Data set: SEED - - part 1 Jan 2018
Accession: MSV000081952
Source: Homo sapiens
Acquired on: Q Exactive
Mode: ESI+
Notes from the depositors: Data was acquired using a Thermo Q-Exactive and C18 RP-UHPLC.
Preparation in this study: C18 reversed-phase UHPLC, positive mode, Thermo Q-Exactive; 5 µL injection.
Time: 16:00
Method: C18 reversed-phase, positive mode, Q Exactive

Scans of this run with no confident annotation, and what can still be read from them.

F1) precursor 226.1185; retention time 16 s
strong (>30%): 226.1189 [C10H16N3O3+ precursor] 116.0705 [C5H10NO2+] 98.9189 90.9766 83.0604 [C4H7N2+]
medium (5-30%): 181.0969 [C9H13N2O2+] 180.9041 167.0314 158.9642 129.0656 [C5H9N2O2+] 128.0319 114.8929 110.0713 [C5H8N3+] 100.9169 84.0445 [C4H6NO+] 72.0809 [C4H10N+] 70.0654 [C4H8N+]
weak (<5%): 207.1114 202.9791 184.9697 112.8956 84.0808
Assignment: The ion is C10H16N3O3+. Another ion of the same compound would help confirm this. (p = 0.90)

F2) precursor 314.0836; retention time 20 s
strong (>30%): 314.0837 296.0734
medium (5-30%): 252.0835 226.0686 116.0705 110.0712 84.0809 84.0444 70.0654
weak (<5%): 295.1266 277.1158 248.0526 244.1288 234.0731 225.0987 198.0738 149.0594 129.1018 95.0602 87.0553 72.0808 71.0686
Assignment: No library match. Candidate ion formulas, none certain: C11H17NNaO8+ (69% of fragment height). Top candidate: [M+Na]+ of C11H17NO8. Under C11H17NNaO8+: fragment formulas: 296.0734 C11H15NNaO7+, 252.0835 C10H15NNaO5+, 234.0731 C10H13NNaO4+, 226.0686 C8H13NNaO5+, 198.0738 C7H13NNaO4+, 116.0705 C5H10NO2+, 84.0809 C5H10N+, 84.0444 C4H6NO+, 70.0654 C4H8N+. Losses from the precursor: H2O to 296.0734.

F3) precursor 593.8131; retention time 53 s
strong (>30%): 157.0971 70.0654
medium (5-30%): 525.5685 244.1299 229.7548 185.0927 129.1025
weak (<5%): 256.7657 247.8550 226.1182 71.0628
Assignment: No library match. Formula: undetermined. Low-mass fragments fit 157.0971 C7H13N2O2+, 129.1025 C6H13N2O+, 70.0654 C4H8N+.

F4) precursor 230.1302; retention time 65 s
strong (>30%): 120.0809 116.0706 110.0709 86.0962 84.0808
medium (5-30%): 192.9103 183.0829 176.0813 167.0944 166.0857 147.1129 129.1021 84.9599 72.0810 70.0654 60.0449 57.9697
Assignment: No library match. Formula: undetermined. Low-mass fragments fit 129.1021 C6H13N2O+, 120.0809 C8H10N+, 110.0709 C5H8N3+, 86.0962 C5H12N+, 84.0808 C5H10N+, 72.0810 C4H10N+, 70.0654 C4H8N+, 60.0449 C2H6NO+.

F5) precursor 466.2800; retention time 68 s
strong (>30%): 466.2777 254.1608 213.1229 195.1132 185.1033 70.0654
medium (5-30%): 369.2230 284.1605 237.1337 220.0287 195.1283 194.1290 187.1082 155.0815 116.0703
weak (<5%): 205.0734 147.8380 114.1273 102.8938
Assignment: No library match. Formula: undetermined. Low-mass fragments fit 155.0815 C7H11N2O2+, 116.0703 C5H10NO2+, 70.0654 C4H8N+.

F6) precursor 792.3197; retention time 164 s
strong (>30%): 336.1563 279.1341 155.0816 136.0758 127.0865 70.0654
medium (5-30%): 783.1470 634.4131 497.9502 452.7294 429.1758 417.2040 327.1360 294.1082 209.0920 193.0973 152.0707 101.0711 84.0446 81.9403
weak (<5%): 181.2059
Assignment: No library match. Formula: undetermined. Low-mass fragments fit 155.0816 C7H11N2O2+, 152.0707 C8H10NO2+, 136.0758 C8H10NO+, 127.0865 C6H11N2O+, 101.0711 C4H9N2O+, 84.0446 C4H6NO+, 70.0654 C4H8N+.

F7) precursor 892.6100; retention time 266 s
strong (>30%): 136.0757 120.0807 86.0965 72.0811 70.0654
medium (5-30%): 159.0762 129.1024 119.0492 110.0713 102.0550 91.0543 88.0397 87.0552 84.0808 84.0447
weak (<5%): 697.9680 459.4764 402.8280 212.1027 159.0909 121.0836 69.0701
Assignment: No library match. Formula: undetermined. Low-mass fragments fit 159.0762 C6H11N2O3+, 136.0757 C8H10NO+, 129.1024 C6H13N2O+, 120.0807 C8H10N+, 110.0713 C5H8N3+, 102.0550 C4H8NO2+, 91.0543 C7H7+, 88.0397 C3H6NO2+, 87.0552 C3H7N2O+, 86.0965 C5H12N+, 84.0808 C5H10N+, 84.0447 C4H6NO+, 72.0811 C4H10N+, 70.0654 C4H8N+.

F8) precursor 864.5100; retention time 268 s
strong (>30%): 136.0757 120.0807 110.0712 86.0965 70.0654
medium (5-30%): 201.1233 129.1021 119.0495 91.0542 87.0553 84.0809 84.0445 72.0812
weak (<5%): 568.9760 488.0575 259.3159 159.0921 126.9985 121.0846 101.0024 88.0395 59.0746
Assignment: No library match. Formula: undetermined. Low-mass fragments fit 136.0757 C8H10NO+, 129.1021 C6H13N2O+, 120.0807 C8H10N+, 110.0712 C5H8N3+, 91.0542 C7H7+, 87.0553 C3H7N2O+, 86.0965 C5H12N+, 84.0809 C5H10N+, 84.0445 C4H6NO+, 72.0812 C4H10N+, 70.0654 C4H8N+.

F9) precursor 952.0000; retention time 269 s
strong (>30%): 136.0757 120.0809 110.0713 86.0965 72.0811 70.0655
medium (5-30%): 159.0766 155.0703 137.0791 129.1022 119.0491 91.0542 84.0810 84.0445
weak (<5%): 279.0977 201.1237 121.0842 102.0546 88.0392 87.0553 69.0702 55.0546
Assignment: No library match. Formula: undetermined. Low-mass fragments fit 159.0766 C6H11N2O3+, 155.0703 C8H11O3+, 136.0757 C8H10NO+, 129.1022 C6H13N2O+, 120.0809 C8H10N+, 110.0713 C5H8N3+, 91.0542 C7H7+, 86.0965 C5H12N+, 84.0810 C5H10N+, 84.0445 C4H6NO+, 72.0811 C4H10N+, 70.0655 C4H8N+.

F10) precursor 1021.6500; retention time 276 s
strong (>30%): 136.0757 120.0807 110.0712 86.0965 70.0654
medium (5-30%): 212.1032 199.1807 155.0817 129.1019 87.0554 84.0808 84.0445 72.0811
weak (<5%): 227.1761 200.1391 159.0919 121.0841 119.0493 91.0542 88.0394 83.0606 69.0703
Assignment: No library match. Formula: undetermined. Low-mass fragments fit 155.0817 C7H11N2O2+, 136.0757 C8H10NO+, 129.1019 C6H13N2O+, 120.0807 C8H10N+, 110.0712 C5H8N3+, 87.0554 C3H7N2O+, 86.0965 C5H12N+, 84.0808 C5H10N+, 84.0445 C4H6NO+, 72.0811 C4H10N+, 70.0654 C4H8N+.

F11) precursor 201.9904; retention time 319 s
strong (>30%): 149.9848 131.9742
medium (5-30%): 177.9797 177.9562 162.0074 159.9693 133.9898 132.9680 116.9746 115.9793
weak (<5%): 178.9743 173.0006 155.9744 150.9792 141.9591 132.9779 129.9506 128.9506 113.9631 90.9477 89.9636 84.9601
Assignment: Reads as inorganic or metal-containing ion. (p = 0.80)

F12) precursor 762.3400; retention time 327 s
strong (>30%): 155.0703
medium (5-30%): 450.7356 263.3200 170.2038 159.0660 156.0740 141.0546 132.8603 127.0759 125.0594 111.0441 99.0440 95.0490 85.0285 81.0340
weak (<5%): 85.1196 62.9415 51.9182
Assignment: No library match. Formula: undetermined. Low-mass fragments fit 155.0703 C8H11O3+, 141.0546 C7H9O3+, 127.0759 C7H11O2+, 125.0594 C7H9O2+, 111.0441 C6H7O2+, 99.0440 C5H7O2+, 95.0490 C6H7O+, 85.0285 C4H5O2+, 81.0340 C5H5O+.

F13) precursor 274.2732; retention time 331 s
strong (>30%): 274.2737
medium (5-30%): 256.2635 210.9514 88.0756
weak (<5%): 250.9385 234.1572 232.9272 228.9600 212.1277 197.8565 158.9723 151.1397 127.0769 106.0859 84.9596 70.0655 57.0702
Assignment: The ion is C16H36NO2+.

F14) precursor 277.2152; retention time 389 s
strong (>30%): 277.2162 [C18H29O2+ precursor] 151.1118 [C10H15O+] 147.1162 [C11H15+] 133.1015 [C10H13+] 107.0855 [C8H11+] 105.0698 [C8H9+] 95.0856 [C7H11+] 95.0490 [C6H7O+] 93.0698 [C7H9+] 81.0700 [C6H9+] 81.0337 [C5H5O+] 79.0545 [C6H7+] 69.0702 [C5H9+] 67.0544 [C5H7+]
medium (5-30%): 171.1166 161.1323 [C12H17+] 121.1011 [C9H13+] 119.0853 [C9H11+] 109.1012 [C8H13+] 91.0543 [C7H7+] 83.0492 [C5H7O+] 55.0547 [C4H7+]
Assignment: A weak lead: FA 18:3;O, C18H30O3, [M+H-H2O]+. (p = 0.55)

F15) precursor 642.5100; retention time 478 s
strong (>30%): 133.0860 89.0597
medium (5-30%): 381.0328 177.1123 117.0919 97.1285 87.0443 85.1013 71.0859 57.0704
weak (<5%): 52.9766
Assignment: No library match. Formula: undetermined. Low-mass fragments fit 133.0860 C6H13O3+, 89.0597 C4H9O2+, 87.0443 C4H7O2+, 85.1013 C6H13+, 71.0859 C5H11+, 57.0704 C4H9+.
